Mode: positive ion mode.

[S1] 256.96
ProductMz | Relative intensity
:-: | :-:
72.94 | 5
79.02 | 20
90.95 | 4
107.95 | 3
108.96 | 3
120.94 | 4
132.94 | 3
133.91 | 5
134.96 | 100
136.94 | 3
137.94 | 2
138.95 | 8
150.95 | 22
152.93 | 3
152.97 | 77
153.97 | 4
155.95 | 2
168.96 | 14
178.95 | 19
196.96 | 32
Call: Likely inorganic or metal-containing ion. Retention time: 0.9 min.

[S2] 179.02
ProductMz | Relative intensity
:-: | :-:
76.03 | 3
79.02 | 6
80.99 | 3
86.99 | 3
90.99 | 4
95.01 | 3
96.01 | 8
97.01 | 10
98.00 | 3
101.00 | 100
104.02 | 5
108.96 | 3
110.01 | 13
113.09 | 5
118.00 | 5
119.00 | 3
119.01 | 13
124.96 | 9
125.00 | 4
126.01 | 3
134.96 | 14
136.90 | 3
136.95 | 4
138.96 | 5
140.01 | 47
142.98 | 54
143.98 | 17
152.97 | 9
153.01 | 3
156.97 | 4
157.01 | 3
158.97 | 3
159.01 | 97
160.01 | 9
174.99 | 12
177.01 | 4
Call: Likely inorganic or metal-containing ion. A better scan would help confirm this. Retention time: 0.8 min.

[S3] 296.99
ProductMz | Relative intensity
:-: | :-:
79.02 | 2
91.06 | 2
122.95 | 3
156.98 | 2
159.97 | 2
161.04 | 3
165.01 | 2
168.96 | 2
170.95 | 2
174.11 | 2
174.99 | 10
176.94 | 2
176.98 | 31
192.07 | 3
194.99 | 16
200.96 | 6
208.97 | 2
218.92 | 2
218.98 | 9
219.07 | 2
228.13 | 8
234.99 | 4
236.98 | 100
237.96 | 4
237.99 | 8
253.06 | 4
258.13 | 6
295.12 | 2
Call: Likely inorganic or metal-containing ion. Retention time: 1.0 min.

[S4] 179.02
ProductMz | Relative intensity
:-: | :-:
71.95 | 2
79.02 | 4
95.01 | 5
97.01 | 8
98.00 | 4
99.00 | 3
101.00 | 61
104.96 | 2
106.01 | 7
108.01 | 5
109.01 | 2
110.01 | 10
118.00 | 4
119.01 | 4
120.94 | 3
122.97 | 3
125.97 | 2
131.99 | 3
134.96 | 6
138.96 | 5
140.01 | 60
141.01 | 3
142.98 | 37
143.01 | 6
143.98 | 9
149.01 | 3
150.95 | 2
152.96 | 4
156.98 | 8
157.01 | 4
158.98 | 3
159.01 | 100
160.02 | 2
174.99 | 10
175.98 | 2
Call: Tentative composition C4H12NaO2S2+. This ion alone may not settle the call. Retention time: 0.6 min.

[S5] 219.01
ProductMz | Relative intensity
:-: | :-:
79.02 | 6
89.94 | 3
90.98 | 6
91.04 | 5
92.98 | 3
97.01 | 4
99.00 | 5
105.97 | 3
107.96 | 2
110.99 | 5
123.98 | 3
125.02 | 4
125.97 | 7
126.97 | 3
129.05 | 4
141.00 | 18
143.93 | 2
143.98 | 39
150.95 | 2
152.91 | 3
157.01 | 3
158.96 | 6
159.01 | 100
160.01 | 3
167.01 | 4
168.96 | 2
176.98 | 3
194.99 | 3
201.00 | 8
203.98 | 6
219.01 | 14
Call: Likely inorganic or metal-containing ion. A better scan would help confirm this. Retention time: 1.0 min.

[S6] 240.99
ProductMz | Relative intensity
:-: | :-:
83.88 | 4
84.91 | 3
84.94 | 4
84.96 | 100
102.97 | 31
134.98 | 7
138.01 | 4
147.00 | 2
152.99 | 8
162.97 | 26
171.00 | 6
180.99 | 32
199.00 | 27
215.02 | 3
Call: Likely inorganic or metal-containing ion. Retention time: 0.9 min.

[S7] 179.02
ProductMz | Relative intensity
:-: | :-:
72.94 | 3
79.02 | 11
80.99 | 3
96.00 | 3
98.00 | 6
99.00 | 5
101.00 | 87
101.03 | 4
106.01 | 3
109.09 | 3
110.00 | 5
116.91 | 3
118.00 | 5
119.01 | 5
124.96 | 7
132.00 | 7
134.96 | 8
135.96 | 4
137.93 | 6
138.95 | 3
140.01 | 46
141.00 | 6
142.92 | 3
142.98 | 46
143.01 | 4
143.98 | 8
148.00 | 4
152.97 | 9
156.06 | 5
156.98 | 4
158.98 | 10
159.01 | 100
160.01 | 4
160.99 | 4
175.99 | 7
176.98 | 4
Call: Likely inorganic or metal-containing ion. A better scan would help confirm this. Retention time: 0.9 min.

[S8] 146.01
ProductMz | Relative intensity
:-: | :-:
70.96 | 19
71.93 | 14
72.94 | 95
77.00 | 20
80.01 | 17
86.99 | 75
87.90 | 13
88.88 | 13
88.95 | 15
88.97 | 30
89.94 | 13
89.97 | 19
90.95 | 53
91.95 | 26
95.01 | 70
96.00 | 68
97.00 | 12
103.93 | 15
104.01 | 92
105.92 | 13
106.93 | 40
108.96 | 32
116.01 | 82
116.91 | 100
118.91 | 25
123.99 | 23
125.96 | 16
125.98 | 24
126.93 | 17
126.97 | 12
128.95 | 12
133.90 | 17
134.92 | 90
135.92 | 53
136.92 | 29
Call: Likely inorganic or metal-containing ion. Retention time: 0.8 min.

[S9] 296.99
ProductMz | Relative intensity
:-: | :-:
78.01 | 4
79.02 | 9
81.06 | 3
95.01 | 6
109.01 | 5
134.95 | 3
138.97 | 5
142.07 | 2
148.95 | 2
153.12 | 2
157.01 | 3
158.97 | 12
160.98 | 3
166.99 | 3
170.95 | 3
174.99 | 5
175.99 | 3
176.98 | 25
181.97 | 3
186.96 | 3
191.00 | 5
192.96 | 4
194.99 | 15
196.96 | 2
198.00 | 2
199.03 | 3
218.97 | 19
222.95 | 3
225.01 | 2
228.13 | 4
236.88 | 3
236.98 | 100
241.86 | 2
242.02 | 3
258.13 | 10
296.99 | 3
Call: Likely inorganic or metal-containing ion. A better scan would help confirm this. Retention time: 0.8 min.

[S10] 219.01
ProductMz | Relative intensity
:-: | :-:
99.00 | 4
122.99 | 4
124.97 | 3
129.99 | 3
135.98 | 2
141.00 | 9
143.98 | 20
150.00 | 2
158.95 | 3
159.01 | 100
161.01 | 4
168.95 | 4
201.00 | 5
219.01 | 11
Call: Likely inorganic or metal-containing ion. A better scan would help confirm this. Retention time: 1.0 min.

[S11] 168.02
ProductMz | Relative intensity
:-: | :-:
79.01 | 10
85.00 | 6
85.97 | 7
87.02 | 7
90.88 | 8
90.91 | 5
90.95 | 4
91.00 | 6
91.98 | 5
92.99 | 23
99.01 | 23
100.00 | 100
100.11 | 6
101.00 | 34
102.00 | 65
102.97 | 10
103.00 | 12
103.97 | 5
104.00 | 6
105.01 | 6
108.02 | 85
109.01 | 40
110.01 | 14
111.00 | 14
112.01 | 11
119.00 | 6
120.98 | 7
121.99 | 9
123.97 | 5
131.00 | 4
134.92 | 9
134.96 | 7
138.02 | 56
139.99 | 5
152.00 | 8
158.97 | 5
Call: Likely magnesium adduct ion: MgC5H8N2OS+. Retention time: 0.7 min.

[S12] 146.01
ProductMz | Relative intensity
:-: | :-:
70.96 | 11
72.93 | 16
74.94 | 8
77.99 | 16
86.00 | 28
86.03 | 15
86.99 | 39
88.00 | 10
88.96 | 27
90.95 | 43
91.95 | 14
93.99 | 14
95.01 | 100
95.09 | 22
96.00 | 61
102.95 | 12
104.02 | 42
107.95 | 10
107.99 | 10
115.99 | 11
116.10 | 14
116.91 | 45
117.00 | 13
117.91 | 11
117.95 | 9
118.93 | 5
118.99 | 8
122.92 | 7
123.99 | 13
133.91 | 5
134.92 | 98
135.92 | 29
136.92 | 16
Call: Likely inorganic or metal-containing ion. A better scan would help confirm this. Retention time: 0.8 min.

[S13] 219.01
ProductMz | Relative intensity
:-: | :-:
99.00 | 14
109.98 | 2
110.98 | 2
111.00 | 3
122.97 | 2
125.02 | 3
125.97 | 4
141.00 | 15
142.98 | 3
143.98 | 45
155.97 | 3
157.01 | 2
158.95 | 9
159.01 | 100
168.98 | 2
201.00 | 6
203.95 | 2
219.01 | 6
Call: Likely inorganic or metal-containing ion. A better scan would help confirm this. Retention time: 0.7 min.

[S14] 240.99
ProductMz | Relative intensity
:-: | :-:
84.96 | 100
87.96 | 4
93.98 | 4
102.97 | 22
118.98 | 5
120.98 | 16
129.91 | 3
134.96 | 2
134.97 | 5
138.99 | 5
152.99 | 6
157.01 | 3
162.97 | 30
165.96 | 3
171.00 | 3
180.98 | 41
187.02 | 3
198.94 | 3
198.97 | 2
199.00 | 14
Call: Likely inorganic or metal-containing ion. Retention time: 0.9 min.

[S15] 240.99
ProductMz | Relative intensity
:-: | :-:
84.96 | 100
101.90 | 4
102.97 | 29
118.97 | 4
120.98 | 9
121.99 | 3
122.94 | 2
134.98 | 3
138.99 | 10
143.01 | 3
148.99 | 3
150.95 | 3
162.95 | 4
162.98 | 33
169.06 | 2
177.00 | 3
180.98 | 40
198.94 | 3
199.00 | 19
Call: Likely inorganic or metal-containing ion. Retention time: 0.6 min.

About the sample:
Mass spectrometer: Maxis II HD Bruker q-TOF
Study design: A library of pure natural product standards isolated from various species was analyzed by untargeted LC-MS/MS in positive ion mode to build spectral libraries. of 96-well plates were pooled by column, and blank runs are included.
Run details: run type: standard
Project: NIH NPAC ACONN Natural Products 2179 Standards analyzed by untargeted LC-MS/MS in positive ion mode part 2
